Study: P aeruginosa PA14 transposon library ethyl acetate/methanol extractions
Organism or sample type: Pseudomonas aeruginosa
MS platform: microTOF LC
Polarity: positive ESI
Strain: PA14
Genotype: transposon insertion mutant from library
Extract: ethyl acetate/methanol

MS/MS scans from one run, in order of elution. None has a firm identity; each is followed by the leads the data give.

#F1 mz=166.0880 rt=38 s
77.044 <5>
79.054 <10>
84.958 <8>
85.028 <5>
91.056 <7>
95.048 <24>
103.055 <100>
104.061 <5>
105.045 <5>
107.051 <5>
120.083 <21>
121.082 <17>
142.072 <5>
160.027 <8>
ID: Tentatively Phenylalanine, NC(Cc1ccccc1)C(=O)O or a related isomer (C9H11NO2, [M+H]+). Estimated probability 0.51.
Possible structures for C9H11NO2 [M+H]+ (probability): 0.34 Phenylalanine, NC(Cc1ccccc1)C(=O)O | 0.66 none of these
Peak formulas, by exact mass: 79.054 = C6H7+ (C3H5NO2 lost) | 85.028 = C4H5O2+ (C5H7N lost) | 91.056 = C7H7+ (C2H5NO2 lost) | 95.048 = C6H7O+ (C3H5NO lost) | 103.055 = C8H7+ (CH5NO2 lost) | 107.051 = C7H7O+ (C2H5NO lost) | 120.083 = C8H10N+ (CH2O2 lost)

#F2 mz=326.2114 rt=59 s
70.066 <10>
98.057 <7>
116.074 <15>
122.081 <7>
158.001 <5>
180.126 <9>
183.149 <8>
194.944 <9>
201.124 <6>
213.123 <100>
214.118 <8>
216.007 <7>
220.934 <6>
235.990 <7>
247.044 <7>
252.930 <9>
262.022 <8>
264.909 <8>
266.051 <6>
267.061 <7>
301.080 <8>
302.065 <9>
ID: C16H28N3O4+; most likely C16H27N3O4 as [M+H]+. No structure assigned. This scan alone may not settle the call. Estimated probability 0.80.
Possible structures for C16H27N3O4 [M+H]+ (probability): 0.24 Ile-Pro-Pro, CCC(C)C(N)C(=O)N1CCCC1C(=O)N1CCCC1C(=O)O | 0.21 Leu-Pro-Pro, CC(C)CC(N)C(=O)N1CCCC1C(=O)N1CCCC1C(=O)O | 0.55 none of these
Peak formulas, by exact mass: 70.066 = C4H8N+ | 122.081 = C4H12NO3+ | 183.149 = C10H19N2O+ | 201.124 = C9H17N2O3+ | 213.123 = C10H17N2O3+ | 214.118 = C9H16N3O3+

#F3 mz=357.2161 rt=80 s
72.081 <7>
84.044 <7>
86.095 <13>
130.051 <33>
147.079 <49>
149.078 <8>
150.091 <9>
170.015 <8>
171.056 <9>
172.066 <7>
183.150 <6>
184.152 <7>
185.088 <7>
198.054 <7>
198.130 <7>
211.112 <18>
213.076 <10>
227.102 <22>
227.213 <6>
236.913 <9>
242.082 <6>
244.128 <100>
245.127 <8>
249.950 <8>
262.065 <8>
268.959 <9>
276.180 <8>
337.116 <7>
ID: C16H29N4O5+; most likely C16H28N4O5 as [M+H]+. No structure assigned. This scan alone may not settle the call. Estimated probability 0.92.
Possible structures for C16H28N4O5 [M+H]+ (probability): 0.11 Ile-Pro-Gln, CCC(C)C(N)C(=O)N1CCCC1C(=O)NC(CCC(N)=O)C(=O)O | 0.07 Leu-Pro-Gln, CC(C)CC(N)C(=O)N1CCCC1C(=O)NC(CCC(N)=O)C(=O)O | 0.82 none of these
Peak formulas, by exact mass: 72.081 = C4H10N+ | 84.044 = C4H6NO+ | 86.095 = C5H12N+ | 130.051 = C5H8NO3+ | 150.091 = C9H12NO+ | 171.056 = C10H7N2O+ | 183.150 = C10H19N2O+ | 213.076 = C10H13O5+ | 227.102 = C10H15N2O4+ | 227.213 = C13H27N2O+ | 244.128 = C10H18N3O4+ | 276.180 = C13H26NO5+ (C3H3N3 lost)

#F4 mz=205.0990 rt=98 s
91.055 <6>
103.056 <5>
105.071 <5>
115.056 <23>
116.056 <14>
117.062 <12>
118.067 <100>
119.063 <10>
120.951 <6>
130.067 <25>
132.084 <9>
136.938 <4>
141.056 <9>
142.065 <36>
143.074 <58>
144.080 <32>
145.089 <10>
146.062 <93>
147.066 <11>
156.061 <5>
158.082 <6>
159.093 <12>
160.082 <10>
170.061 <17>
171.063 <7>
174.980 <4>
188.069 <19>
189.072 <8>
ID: [M+H]+ of C11H12N2O2, probably Tryptophan, NC(Cc1c[nH]c2ccccc12)C(=O)O. Estimated probability 0.70.
Possible structures for C11H12N2O2 [M+H]+ (probability): 0.70 Tryptophan, NC(Cc1c[nH]c2ccccc12)C(=O)O | 0.30 none of these
Peak formulas, by exact mass: 91.055 = C7H7+ | 103.056 = C8H7+ | 105.071 = C8H9+ | 115.056 = C9H7+ (C2H6N2O2 lost) | 130.067 = C9H8N+ indolylmethyl (quinolinium) | 142.065 = C10H8N+ (CH5NO2 lost) | 144.080 = C10H10N+ (CH3NO2 lost) | 146.062 = C9H8NO+ (C2H5NO lost) | 159.093 = C10H11N2+ tryptophan immonium | 170.061 = C11H8NO+ (H2O + NH3 lost) | 188.069 = C11H10NO2+ (NH3 lost)

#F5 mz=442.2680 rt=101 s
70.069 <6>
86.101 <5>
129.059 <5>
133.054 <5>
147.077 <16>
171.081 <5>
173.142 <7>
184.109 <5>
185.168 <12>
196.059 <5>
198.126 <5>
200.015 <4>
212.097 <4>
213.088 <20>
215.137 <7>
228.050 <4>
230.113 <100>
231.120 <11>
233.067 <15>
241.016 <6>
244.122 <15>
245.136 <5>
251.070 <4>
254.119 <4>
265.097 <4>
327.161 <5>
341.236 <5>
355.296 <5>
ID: C20H36N5O6+; most likely C20H35N5O6 as [M+H]+. No structure assigned. This scan alone may not settle the call. Estimated probability 0.73.
Possible structures for C20H35N5O6 [M+H]+ (probability): 0.08 CCC(C)C(N)C(=O)NC(C(=O)N1CCCC1C(=O)NC(CC(N)=O)C(=O)O)C(C)C (in silico) | 0.04 CC(C)CC(N)C(=O)NC(C(=O)N1CCCC1C(=O)NC(CC(N)=O)C(=O)O)C(C)C (in silico) | 0.88 none of these
Peak formulas, by exact mass: 147.077 = C5H11N2O3+ | 171.081 = C12H11O+ | 184.109 = C8H14N3O2+ | 196.059 = C9H10NO4+ | 198.126 = C14H16N+ | 213.088 = C9H13N2O4+ | 230.113 = C9H16N3O4+ | 233.067 = C10H9N4O3+ | 245.136 = C12H21O5+

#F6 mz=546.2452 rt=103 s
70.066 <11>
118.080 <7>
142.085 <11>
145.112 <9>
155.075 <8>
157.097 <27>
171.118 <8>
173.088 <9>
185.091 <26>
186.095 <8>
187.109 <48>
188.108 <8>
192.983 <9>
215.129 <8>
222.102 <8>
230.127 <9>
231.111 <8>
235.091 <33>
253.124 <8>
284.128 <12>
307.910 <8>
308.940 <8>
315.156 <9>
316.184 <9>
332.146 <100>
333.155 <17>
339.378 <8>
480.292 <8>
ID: C22H36N5O11+; most likely C22H35N5O11 as [M+H]+. No structure assigned. Class: Polypeptides. This scan alone may not settle the call. Estimated probability 0.90.
Possible structures for C22H35N5O11 [M+H]+ (probability): 0.17 CC(C)C(NC(=O)C(N)CC(=O)O)C(=O)N1CCCC1C(=O)NC(CO)C(=O)NC(CCC(=O)O)C(=O)O (in silico) | 0.83 none of these
Peak formulas, by exact mass: 70.066 = C4H8N+ | 142.085 = C7H12NO2+ | 157.097 = C7H13N2O2+ | 171.118 = C13H15+ | 188.108 = C12H14NO+ | 222.102 = C14H12N3+ | 235.091 = C8H15N2O6+ | 253.124 = C17H17O2+ | 284.128 = C17H18NO3+

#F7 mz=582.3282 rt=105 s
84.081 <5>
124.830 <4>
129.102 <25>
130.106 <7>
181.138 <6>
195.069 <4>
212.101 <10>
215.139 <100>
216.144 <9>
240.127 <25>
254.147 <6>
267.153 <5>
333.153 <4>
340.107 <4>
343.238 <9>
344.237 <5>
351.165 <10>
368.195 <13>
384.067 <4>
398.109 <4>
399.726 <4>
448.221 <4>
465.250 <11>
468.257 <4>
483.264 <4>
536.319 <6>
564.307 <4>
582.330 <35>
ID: C26H44N7O8+; most likely C26H43N7O8 as [M+H]+. No structure assigned. This scan alone may not settle the call. Estimated probability 0.88.
Peak formulas, by exact mass: 84.081 = C5H10N+ | 129.102 = C6H13N2O+ | 215.139 = C10H19N2O3+ | 368.195 = C16H26N5O5+ | 536.319 = C25H42N7O6+ (CH2O2 lost) | 582.330 = C26H44N7O8+ precursor

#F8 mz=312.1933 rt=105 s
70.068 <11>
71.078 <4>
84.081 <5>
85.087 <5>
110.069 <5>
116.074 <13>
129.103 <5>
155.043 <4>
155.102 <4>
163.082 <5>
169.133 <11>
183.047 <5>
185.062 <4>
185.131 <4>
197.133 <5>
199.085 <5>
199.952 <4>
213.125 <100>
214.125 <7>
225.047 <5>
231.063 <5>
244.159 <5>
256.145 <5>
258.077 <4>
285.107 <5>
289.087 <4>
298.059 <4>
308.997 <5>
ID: Tentatively Val-pro-pro, CC(C)C(N)C(=O)N1CCCC1C(=O)N1CCCC1C(=O)O or a related isomer (C15H25N3O4, [M+H]+). Estimated probability 0.60.
Possible structures for C15H25N3O4 [M+H]+ (probability): 0.60 Val-pro-pro, CC(C)C(N)C(=O)N1CCCC1C(=O)N1CCCC1C(=O)O | 0.03 CCCC(N)C(=O)N1CCCC1C(=O)N1CCCC1C(=O)O (in silico) | 0.37 none of these
Peak formulas, by exact mass: 84.081 = C5H10N+ | 129.103 = C6H13N2O+ | 169.133 = C9H17N2O+ | 185.131 = C14H17+ | 199.085 = C12H11N2O+ | 213.125 = C10H17N2O3+ (C5H9NO lost)

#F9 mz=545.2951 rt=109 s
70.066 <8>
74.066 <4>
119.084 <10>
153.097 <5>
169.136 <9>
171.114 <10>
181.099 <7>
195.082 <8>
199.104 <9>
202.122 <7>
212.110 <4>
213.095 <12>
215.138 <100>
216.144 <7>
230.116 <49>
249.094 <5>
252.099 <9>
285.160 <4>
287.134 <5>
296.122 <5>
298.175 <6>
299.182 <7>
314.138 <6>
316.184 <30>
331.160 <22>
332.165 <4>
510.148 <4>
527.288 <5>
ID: C23H41N6O9+; most likely C23H40N6O9 as [M+H]+. No structure assigned. This scan alone may not settle the call. Estimated probability 0.90.
Possible structures for C23H40N6O9 [M+H]+ (probability): 0.19 CC(C)C(NC(=O)C1CCCN1C(=O)C(NC(=O)C(CCC(N)=O)NC(=O)C(N)C(C)O)C(C)O)C(=O)O (in silico) | 0.81 none of these
Peak formulas, by exact mass: 70.066 = C4H8N+ | 119.084 = C9H11+ | 171.114 = C8H15N2O2+ | 181.099 = C9H13N2O2+ | 199.104 = C4H15N4O5+ | 202.122 = C13H16NO+ | 215.138 = C10H19N2O3+ | 252.099 = C11H14N3O4+ | 285.160 = C17H21N2O2+ | 314.138 = C13H20N3O6+ | 527.288 = C23H39N6O8+ (H2O lost)

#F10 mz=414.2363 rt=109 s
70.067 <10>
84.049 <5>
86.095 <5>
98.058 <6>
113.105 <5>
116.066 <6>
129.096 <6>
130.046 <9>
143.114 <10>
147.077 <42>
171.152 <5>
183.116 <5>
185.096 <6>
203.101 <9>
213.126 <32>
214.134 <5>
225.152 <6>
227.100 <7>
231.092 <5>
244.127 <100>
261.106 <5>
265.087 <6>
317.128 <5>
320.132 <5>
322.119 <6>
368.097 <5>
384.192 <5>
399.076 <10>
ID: C18H32N5O6+; most likely C18H31N5O6 as [M+H]+. No structure assigned. This scan alone may not settle the call. Estimated probability 0.85.
Peak formulas, by exact mass: 70.067 = C4H8N+ | 86.095 = C5H12N+ | 147.077 = C5H11N2O3+ | 183.116 = C14H15+ | 185.096 = C13H13O+ | 214.134 = C13H16N3+ | 261.106 = C10H17N2O6+ | 384.192 = C16H26N5O6+ (C2H6 lost)

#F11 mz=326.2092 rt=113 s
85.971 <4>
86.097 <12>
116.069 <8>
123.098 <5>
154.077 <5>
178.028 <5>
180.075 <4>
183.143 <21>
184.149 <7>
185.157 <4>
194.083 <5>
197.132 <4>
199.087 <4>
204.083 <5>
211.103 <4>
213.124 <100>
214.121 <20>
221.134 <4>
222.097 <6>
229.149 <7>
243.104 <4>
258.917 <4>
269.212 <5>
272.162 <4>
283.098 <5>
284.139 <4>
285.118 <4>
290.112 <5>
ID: Best ion formula, uncertain: C16H28N3O4+. This scan alone may not settle the call. Estimated probability 0.66.
Possible structures for C16H27N3O4 [M+H]+ (probability): 0.19 Ile-Pro-Pro, CCC(C)C(N)C(=O)N1CCCC1C(=O)N1CCCC1C(=O)O | 0.19 Leu-Pro-Pro, CC(C)CC(N)C(=O)N1CCCC1C(=O)N1CCCC1C(=O)O | 0.62 none of these
Peak formulas, by exact mass: 86.097 = C5H12N+ | 116.069 = C5H10NO2+ | 180.075 = C8H10N3O2+ | 194.083 = C10H12NO3+ | 197.132 = C15H17+ | 213.124 = C10H17N2O3+ | 272.162 = C12H22N3O4+ (C4H6 lost)

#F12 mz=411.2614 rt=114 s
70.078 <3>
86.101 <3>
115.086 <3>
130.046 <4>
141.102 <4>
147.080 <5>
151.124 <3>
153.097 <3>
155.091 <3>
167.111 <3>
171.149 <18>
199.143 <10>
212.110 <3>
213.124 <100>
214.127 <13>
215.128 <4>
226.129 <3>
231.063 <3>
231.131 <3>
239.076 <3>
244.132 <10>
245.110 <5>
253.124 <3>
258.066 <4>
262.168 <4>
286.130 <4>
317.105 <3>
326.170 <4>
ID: Tentatively CC(C)C(N)C(=O)NC(C(=O)N1CCCC1C(=O)N1CCCC1C(=O)O)C(C)C or a related isomer (C20H34N4O5, [M+H]+). This scan alone may not settle the call. Estimated probability 0.57.
Possible structures for C20H34N4O5 [M+H]+ (probability): 0.57 CC(C)C(N)C(=O)NC(C(=O)N1CCCC1C(=O)N1CCCC1C(=O)O)C(C)C | 0.43 none of these
Peak formulas, by exact mass: 141.102 = C7H13N2O+ | 147.080 = C10H11O+ | 171.149 = C9H19N2O+ | 199.143 = C10H19N2O2+ | 213.124 = C10H17N2O3+ | 244.132 = C10H18N3O4+

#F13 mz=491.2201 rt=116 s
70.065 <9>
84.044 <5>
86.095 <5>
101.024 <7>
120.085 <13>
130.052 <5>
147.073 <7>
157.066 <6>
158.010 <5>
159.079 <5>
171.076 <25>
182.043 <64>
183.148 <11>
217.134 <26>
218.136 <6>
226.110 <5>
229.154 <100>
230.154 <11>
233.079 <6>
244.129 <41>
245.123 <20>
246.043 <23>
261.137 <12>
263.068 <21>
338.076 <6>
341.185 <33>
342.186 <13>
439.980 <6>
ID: Best ion formula, uncertain: C20H35N4O8S+. Estimated probability 0.64.
Peak formulas, by exact mass: 70.065 = C4H8N+ | 84.044 = C4H6NO+ | 86.095 = C5H12N+ | 101.024 = C4H5O3+ | 120.085 = C5H14NS+ | 157.066 = C11H9O+ | 159.079 = C11H11O+ | 171.076 = C7H11N2O3+ | 183.148 = C10H19N2O+ | 229.154 = C11H21N2O3+ | 230.154 = C15H20NO+ | 244.129 = C10H18N3O4+ | 246.043 = C9H12NO5S+

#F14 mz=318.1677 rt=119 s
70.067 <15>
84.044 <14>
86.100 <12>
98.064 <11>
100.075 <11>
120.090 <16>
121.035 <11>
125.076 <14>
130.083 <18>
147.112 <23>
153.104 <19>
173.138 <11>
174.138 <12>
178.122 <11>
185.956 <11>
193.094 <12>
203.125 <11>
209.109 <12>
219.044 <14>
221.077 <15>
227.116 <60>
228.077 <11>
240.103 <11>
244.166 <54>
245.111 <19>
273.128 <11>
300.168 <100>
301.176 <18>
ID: Best ion formula, uncertain: C18H24NO4+. This scan alone may not settle the call. Some main peaks are unassigned, so the spectrum may be mixed.

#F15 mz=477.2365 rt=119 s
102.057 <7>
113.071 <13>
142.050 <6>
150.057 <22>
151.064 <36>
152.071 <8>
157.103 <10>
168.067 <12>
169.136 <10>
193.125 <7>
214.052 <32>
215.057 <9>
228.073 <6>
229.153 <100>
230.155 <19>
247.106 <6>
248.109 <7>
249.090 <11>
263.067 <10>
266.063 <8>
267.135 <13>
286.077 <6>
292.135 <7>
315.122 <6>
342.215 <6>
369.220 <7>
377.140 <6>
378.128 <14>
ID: C20H37N4O7S+; most likely C20H36N4O7S as [M+H]+. No structure assigned. This scan alone may not settle the call. Estimated probability 0.82.
Possible structures for C20H36N4O7S [M+H]+ (probability): 0.07 CCC(C)C(NC(=O)C1CCCN1C(=O)C(CCS(C)=O)NC(=O)C(N)C(C)O)C(=O)O (in silico) | 0.03 CC(C)CC(NC(=O)C1CCCN1C(=O)C(CCS(C)=O)NC(=O)C(N)C(C)O)C(=O)O (in silico) | 0.90 none of these
Peak formulas, by exact mass: 113.071 = C5H9N2O+ | 142.050 = C6H8NO3+ | 152.071 = C8H10NO2+ | 193.125 = C9H21O2S+ | 229.153 = C11H21N2O3+ | 286.077 = C12H16NO5S+ | 292.135 = C11H22N3O4S+

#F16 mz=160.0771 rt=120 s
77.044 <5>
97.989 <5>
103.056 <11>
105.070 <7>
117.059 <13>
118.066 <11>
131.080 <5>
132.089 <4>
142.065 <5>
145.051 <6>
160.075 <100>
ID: Best ion formula, uncertain: C10H10NO+. This scan alone may not settle the call. Estimated probability 0.71.
Possible structures for C10H9NO [M+H]+ (probability): 0.24 Hydroxymethylquinoline, Cc1cc(O)c2ccccc2n1 | 0.76 none of these
Peak formulas, by exact mass: 103.056 = C8H7+ (C2H3NO lost) | 105.070 = C8H9+ (C2HNO lost) | 118.066 = C8H8N+ (C2H2O lost) | 142.065 = C10H8N+ (H2O lost) | 160.075 = C10H10NO+ precursor

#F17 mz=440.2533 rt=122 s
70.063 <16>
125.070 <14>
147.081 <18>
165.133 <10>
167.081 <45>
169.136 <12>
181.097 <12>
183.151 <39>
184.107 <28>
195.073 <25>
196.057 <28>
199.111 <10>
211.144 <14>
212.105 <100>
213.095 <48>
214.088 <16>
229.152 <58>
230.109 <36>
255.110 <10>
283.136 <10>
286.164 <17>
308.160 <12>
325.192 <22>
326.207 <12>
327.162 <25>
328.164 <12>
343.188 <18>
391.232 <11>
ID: C20H34N5O6+; most likely C20H33N5O6 as [M+H]+. No structure assigned. This scan alone may not settle the call. Estimated probability 0.89.
Possible structures for C20H33N5O6 [M+H]+ (probability): 0.05 CCC(C)C(N)C(=O)N1CCCC1C(=O)NC(CC(N)=O)C(=O)N1CCCC1C(=O)O (in silico) | 0.05 CC(C)CC(N)C(=O)N1CCCC1C(=O)NC(CC(N)=O)C(=O)N1CCCC1C(=O)O (in silico) | 0.90 none of these
Peak formulas, by exact mass: 70.063 = C4H8N+ | 147.081 = C10H11O+ | 165.133 = C5H17N4O2+ | 167.081 = C8H11N2O2+ | 181.097 = C9H13N2O2+ | 183.151 = C10H19N2O+ | 184.107 = C8H14N3O2+ | 195.073 = C4H11N4O5+ | 196.057 = C4H10N3O6+ | 199.111 = C14H15O+ | 211.144 = C11H19N2O2+ | 214.088 = C13H12NO2+ | 229.152 = C11H21N2O3+ | 255.110 = C10H15N4O4+ | 286.164 = C14H24NO5+ | 326.207 = C16H28N3O4+ | 343.188 = C16H27N2O6+ (C4H7N3 lost)

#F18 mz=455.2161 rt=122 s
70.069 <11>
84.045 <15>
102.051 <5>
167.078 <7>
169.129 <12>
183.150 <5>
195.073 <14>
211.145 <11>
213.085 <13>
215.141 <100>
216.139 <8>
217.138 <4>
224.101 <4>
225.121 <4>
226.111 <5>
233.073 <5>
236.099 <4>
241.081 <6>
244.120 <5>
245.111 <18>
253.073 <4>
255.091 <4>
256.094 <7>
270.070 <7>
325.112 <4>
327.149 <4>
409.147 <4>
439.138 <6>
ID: C20H31N4O8+; most likely C20H30N4O8 as [M+H]+. No structure assigned. This scan alone may not settle the call. Estimated probability 0.80.
Possible structures for C20H30N4O8 [M+H]+ (probability): 0.13 CC(C)C(NC(=O)C1CCCN1C(=O)C(CCC(=O)O)NC(=O)C1CCC(=O)N1)C(=O)O (in silico) | 0.87 none of these
Peak formulas, by exact mass: 84.045 = C4H6NO+ | 183.150 = C10H19N2O+ | 195.073 = C4H11N4O5+ | 211.145 = C11H19N2O2+ | 216.139 = C14H18NO+ | 241.081 = C10H13N2O5+ | 253.073 = C12H13O6+ | 256.094 = C10H14N3O5+ | 270.070 = C10H12N3O6+ | 325.112 = C13H17N4O6+

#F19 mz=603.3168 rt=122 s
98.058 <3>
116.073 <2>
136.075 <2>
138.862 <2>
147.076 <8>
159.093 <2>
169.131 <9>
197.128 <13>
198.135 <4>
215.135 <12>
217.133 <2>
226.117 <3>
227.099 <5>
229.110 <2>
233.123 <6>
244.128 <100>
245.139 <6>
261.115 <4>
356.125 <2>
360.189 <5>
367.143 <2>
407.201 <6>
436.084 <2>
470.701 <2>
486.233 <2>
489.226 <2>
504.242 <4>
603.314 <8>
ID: Best ion formula, uncertain: C29H43N6O8+. Estimated probability 0.58.
Possible structures for C29H42N6O8 [M+H]+ (probability): 0.31 CC(C)C(N)C(=O)N1CCCC1C(=O)NC(Cc1ccc(O)cc1)C(=O)N1CCCC1C(=O)NC(CCC(N)=O)C(=O)O | 0.69 none of these
Peak formulas, by exact mass: 147.076 = C5H11N2O3+ | 197.128 = C10H17N2O2+ | 198.135 = C8H16N5O+ | 227.099 = C5H15N4O6+ | 233.123 = C8H17N4O4+ | 244.128 = C10H18N3O4+ | 504.242 = C24H34N5O7+ (C5H9NO lost) | 603.314 = C29H43N6O8+ precursor
